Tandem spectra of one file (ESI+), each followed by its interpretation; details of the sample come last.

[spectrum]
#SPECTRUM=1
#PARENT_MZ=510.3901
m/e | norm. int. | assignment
86.0959 | 6 | C5H12N+
104.1067 | 90 | C5H14NO+
105.1106 | 5 | 
124.9997 | 21 | C2H6O4P+
166.0626 | 3 | 
184.0728 | 100 | 
185.0752 | 5 | 
341.3042 | 4 | 
510.3892 | 48 | C26H57NO6P+ (precursor)
-> Probably LPC O-18:0, C26H56NO6P, as [M+H]+. Observed at 458 s.

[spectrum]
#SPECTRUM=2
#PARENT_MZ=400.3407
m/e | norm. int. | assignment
85.0288 | 100 | C4H5O2+
109.1023 | 3 | 
111.0826 | 3 | 
125.0039 | 5 | 
129.0808 | 4 | 
144.1021 | 9 | C7H14NO2+
187.0764 | 3 | 
198.9624 | 3 | 
201.0426 | 3 | 
339.2188 | 5 | 
341.2630 | 13 | 
341.3007 | 3 | 
357.2339 | 5 | 
400.3393 | 44 | C23H46NO4+ (precursor)
-> The ion is C23H46NO4+. This scan alone may not settle the call. Observed at 454 s.

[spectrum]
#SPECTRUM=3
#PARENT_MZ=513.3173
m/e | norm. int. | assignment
86.0955 | 5 | 
98.9834 | 10 | H4O4P+
104.1049 | 22 | 
105.1087 | 4 | 
124.9977 | 5 | 
155.0082 | 11 | 
173.0216 | 6 | 
184.0733 | 16 | 
185.0814 | 4 | 
251.1349 | 3 | 
267.2653 | 3 | 
293.3104 | 5 | 
341.3052 | 100 | C21H41O3+
342.3088 | 15 | 
361.1706 | 4 | 
421.2730 | 4 | 
510.3834 | 5 | 
511.4044 | 4 | 
-> Probably LPG 18:0, C24H49O9P, as [M+H]+. This scan alone may not settle the call. Observed at 456 s.

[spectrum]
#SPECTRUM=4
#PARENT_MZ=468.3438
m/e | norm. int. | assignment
81.0658 | 5 | 
98.9835 | 100 | H4O4P+
104.9284 | 7 | 
111.1143 | 5 | 
113.1345 | 6 | 
117.0015 | 13 | 
119.0849 | 8 | C9H11+
124.0173 | 17 | 
124.9961 | 14 | 
142.0267 | 10 | C2H9NO4P+
155.0103 | 62 | C3H8O5P+
159.0293 | 7 | 
169.1870 | 6 | 
177.1256 | 7 | 
206.1093 | 5 | 
209.1212 | 6 | 
210.0981 | 6 | 
210.2124 | 6 | 
213.1115 | 6 | 
221.1207 | 8 | 
229.0750 | 5 | 
231.1259 | 6 | 
253.1021 | 9 | 
258.1042 | 8 | 
294.3127 | 66 | 
295.3143 | 17 | 
311.2910 | 7 | 
312.3264 | 9 | C20H42NO+
313.3257 | 5 | 
339.2152 | 7 | 
343.2000 | 6 | 
370.3590 | 5 | 
381.1268 | 7 | 
387.2833 | 6 | 
392.2945 | 20 | 
425.3023 | 13 | C21H46O6P+ loss of C2H5N
-> Tentative composition C23H51NO6P+. Observed at 455 s.

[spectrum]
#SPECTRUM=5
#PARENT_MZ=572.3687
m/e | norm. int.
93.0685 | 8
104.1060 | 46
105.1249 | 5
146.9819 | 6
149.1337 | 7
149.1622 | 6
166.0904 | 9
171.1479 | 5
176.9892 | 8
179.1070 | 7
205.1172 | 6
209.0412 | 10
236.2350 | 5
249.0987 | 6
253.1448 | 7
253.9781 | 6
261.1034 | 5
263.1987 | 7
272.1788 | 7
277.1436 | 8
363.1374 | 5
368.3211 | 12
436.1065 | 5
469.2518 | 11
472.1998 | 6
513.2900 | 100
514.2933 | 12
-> Tentative composition C28H56NNaO7P+. Much of the strong signal is not assigned to this ion. Observed at 455 s.

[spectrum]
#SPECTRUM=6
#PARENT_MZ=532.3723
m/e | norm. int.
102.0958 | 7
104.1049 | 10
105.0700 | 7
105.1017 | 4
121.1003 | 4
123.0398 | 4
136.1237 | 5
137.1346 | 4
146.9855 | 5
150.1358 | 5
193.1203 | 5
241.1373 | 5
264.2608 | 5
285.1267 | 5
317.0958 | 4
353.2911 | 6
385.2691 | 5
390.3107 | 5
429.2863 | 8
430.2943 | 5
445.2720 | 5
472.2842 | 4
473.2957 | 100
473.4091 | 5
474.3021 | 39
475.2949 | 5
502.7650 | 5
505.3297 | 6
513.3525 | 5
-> The ion is C26H56NNaO6P+. Observed at 459 s.

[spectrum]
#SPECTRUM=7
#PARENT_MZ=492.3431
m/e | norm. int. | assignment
109.0996 | 6 | 
155.0090 | 7 | C3H8O5P+
320.3303 | 100 | C22H42N+
321.3337 | 18 | 
322.3411 | 4 | 
338.3399 | 23 | C22H44NO+
339.3434 | 5 | 
418.3102 | 5 | 
419.3148 | 3 | 
474.3257 | 3 | 
492.3481 | 7 | C25H51NO6P+ (precursor)
-> A weak lead: LPE O-20:2, C25H50NO6P, [M+H]+. This scan alone may not settle the call. Observed at 464 s.

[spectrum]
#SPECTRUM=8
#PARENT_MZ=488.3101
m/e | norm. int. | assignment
119.0873 | 4 | 
120.9593 | 6 | 
123.0781 | 4 | 
136.9386 | 6 | 
153.0495 | 5 | 
169.0843 | 4 | 
176.9915 | 79 | C3H7NaO5P+
183.1308 | 5 | 
184.0724 | 6 | 
190.9648 | 13 | 
193.0777 | 4 | 
194.9996 | 3 | 
199.0622 | 6 | 
213.9853 | 7 | 
228.9777 | 6 | 
231.0920 | 4 | 
245.0915 | 5 | C9H19NaO4P+
246.9855 | 3 | 
252.9155 | 4 | 
269.1335 | 4 | 
304.0127 | 5 | 
308.9482 | 11 | 
326.9525 | 3 | 
328.1741 | 4 | 
359.9878 | 5 | 
365.2935 | 6 | 
366.3009 | 11 | 
369.1666 | 4 | 
427.2613 | 5 | 
443.2304 | 4 | 
444.2766 | 3 | 
445.2663 | 100 | C21H43NaO6P+ loss of C2H5N
446.2791 | 20 | 
449.2661 | 4 | 
461.2215 | 5 | 
479.2482 | 8 | 
-> A weak lead: LPE O-18:1, C23H48NO6P, [M+Na]+. Observed at 459 s.

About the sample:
Organism or sample type: Homo sapiens
MS platform: maXis
Preparation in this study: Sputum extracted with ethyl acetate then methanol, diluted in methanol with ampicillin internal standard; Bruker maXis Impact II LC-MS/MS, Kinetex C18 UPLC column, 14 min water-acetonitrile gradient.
Extract: ethyl acetate and methanol
Clinical group: cystic fibrosis
Method: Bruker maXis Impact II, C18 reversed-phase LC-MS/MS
Material: sputum
Study: Longitudinal CF Sputum Samples
Accession: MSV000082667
